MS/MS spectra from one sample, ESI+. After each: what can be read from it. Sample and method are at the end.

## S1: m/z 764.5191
184.0727 <244> = C5H15NO4P+
579.5305 <1000> = C37H71O4+
623.4986 <200>
706.5364 <55>
Identity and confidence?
Best ion formula, uncertain: C43H75NO8P+. This scan alone may not settle the call. (p = 0.73). Elutes at 6.2 min.

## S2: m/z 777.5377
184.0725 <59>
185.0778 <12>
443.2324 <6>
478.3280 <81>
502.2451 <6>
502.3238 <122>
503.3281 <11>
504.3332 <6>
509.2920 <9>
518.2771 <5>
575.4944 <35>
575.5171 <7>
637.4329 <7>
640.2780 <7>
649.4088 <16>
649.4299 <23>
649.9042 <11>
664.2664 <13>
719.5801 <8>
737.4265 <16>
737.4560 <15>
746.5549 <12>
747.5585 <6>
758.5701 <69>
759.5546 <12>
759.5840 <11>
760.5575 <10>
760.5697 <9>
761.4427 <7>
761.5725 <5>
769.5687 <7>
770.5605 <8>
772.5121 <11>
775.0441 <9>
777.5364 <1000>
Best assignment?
Best ion formula, uncertain: C40H78N2O10P+. This scan alone may not settle the call. Elutes at 6.5 min.

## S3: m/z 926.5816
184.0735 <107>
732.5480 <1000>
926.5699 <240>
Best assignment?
Best ion formula, uncertain: C51H86NNaO10P+. This ion alone may not settle the call. (p = 0.65). Elutes at 6.3 min.

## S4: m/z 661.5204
264.2677 <96> = C18H34N+
280.2638 <45> = C18H34NO+
502.4958 <365> = C34H64NO+
520.5057 <1000> = C34H66NO2+
600.4698 <55>
643.5154 <130> = C36H72N2O5P+ (loss of H2O)
661.5253 <785> = precursor
What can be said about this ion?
Probably PE-Cer 34:1;O2, C36H73N2O6P, as [M+H]+. (p = 0.73). Elutes at 6.1 min.

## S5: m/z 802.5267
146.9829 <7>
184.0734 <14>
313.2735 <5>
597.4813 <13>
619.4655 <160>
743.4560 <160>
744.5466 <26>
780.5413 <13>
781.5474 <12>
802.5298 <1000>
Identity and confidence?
Best ion formula, uncertain: C44H78NNaO8P+. Elutes at 6.0 min.

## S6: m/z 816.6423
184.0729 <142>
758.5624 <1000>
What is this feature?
Best ion formula, uncertain: C46H91NO8P+. This scan alone may not settle the call. Elutes at 6.5 min.

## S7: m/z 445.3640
83.0865 <22> = C6H11+
93.0702 <22> = C7H9+
107.0859 <17> = C8H11+
135.1164 <26> = C10H15+
137.0591 <26> = C8H9O2+
139.0747 <103> = C8H11O2+
147.0661 <23>
149.1320 <24> = C11H17+
151.0751 <20> = C9H11O2+
161.0946 <18>
163.1496 <27>
165.0581 <37>
165.0871 <53>
173.0964 <21> = C12H13O+
177.1668 <33>
187.1155 <18>
203.1150 <23>
221.1560 <19>
231.1394 <29> = C15H19O2+
235.1642 <20>
245.1815 <25>
289.2921 <73>
291.2367 <27>
305.2078 <23>
307.2986 <95> = C21H39O+
327.3006 <17>
333.2454 <53>
385.3409 <120>
399.3558 <32>
403.3549 <48> = C27H47O2+ (loss of C2H2O)
417.3714 <122> = C28H49O2+ (loss of CO)
417.3909 <36>
427.3586 <112> = C29H47O2+ (loss of H2O)
428.3657 <124> = C29H48O2+•
428.3872 <27>
445.3676 <1000> = precursor
Annotation?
Best ion formula, uncertain: C29H49O3+. (p = 0.80). Elutes at 5.9 min.
Possible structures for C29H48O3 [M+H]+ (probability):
  b-hydroxy-4b-methyl-5a-cholest-7-ene-4a-carboxylate, CC(C)CCCC(C)C1CCC2C3=CCC4C(C)(CCC(O)C4(C)C(=O)O)C3CCC21C: 0.14
  CC(=O)OC1CCC2(C)C(C1)C(=O)CC1C2CCC2(C)C(C(C)CCCC(C)C)CCC12: 0.05
  other: 0.81

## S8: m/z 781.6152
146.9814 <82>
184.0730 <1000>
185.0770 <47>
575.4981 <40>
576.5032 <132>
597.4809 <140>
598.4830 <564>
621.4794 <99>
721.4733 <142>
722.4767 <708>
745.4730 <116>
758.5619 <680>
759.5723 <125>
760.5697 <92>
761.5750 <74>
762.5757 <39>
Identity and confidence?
Tentatively the lipid SM 40:4;O2 (C45H85N2O6P, [M+H]+). Elutes at 6.4 min.

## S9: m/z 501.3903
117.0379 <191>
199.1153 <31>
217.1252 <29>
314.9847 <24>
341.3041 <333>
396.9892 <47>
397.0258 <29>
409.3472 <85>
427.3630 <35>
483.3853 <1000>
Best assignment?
Candidate ion formulas, none certain: C32H53O4+ (55% of fragment height). Top candidate: [M+H]+ of C32H52O4. Assuming C32H53O4+: fragments: 483.3853 C32H51O3+, 409.3472 C29H45O+, 341.3041 C21H41O3+. Elutes at 5.9 min.

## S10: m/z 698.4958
119.0862 <234> = C9H11+
413.3228 <38>
547.3942 <49>
561.3776 <26>
681.4673 <1000> = C42H65O7+ (loss of NH3)
698.4947 <371> = precursor
Which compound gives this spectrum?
Best ion formula, uncertain: C42H68NO7+. (p = 0.58). Elutes at 6.2 min.
Possible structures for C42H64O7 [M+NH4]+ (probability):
  CCCCCCCCCCCCCCCCCC(=O)OCC(O)C1OC(c2ccc(C)c(C)c2)OC2COC(c3ccc(C)c(C)c3)OC21: 0.14
  other: 0.86

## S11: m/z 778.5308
146.9815 <13> = C2H5NaO4P+
184.0732 <18>
573.4857 <31>
595.4669 <112>
719.4586 <130> = C39H69NaO8P+ (loss of C3H9N)
725.5536 <6>
778.5312 <1000> = precursor
Which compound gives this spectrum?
Best ion formula, uncertain: C42H78NNaO8P+. (p = 0.51). Elutes at 5.9 min.

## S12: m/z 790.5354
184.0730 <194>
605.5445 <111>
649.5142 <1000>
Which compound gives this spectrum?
Best ion formula, uncertain: C45H77NO8P+. Elutes at 6.5 min.

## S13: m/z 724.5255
203.1791 <52> = C15H23+
266.2836 <52> = C18H36N+
269.2262 <46> = C20H29+
279.2672 <56> = C19H35O+
361.2731 <1000> = C23H37O3+
364.2603 <615> = C18H39NO4P+
438.2963 <35>
484.2813 <102> = C25H43NO6P+
583.5062 <388> = C39H67O3+
706.5116 <56> = C41H73NO6P+ (loss of H2O)
724.5234 <876> = precursor
What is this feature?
Tentatively the lipid PE O-36:5 (C41H74NO7P, [M+H]+). (p = 0.59). Elutes at 6.8 min.

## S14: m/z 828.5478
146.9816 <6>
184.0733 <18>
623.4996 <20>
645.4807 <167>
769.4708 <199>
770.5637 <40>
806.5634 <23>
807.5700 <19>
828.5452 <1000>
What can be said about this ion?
The ion is C46H80NNaO8P+. Elutes at 6.3 min.

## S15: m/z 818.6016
184.0730 <268> = C5H15NO4P+
760.5777 <924> = C46H81O6P+•
818.5989 <1000> = precursor
Annotation?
Tentatively the lipid PC O-40:7 (C48H84NO7P, [M+H]+). (p = 0.70). Elutes at 6.8 min.

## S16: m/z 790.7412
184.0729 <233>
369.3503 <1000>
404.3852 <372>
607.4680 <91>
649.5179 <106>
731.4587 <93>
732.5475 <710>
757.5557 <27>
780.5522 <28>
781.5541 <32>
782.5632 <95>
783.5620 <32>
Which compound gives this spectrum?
Tentatively the lipid CE 27:3 (C54H92O2, [M+NH4]+). Elutes at 6.2 min.

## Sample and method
Species: Homo sapiens
Study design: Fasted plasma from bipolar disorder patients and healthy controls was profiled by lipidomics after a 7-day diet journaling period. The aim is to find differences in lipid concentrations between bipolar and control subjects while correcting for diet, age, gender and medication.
Method: positive mode QTOF
Material: fasted plasma
Clinical group: healthy control
Project: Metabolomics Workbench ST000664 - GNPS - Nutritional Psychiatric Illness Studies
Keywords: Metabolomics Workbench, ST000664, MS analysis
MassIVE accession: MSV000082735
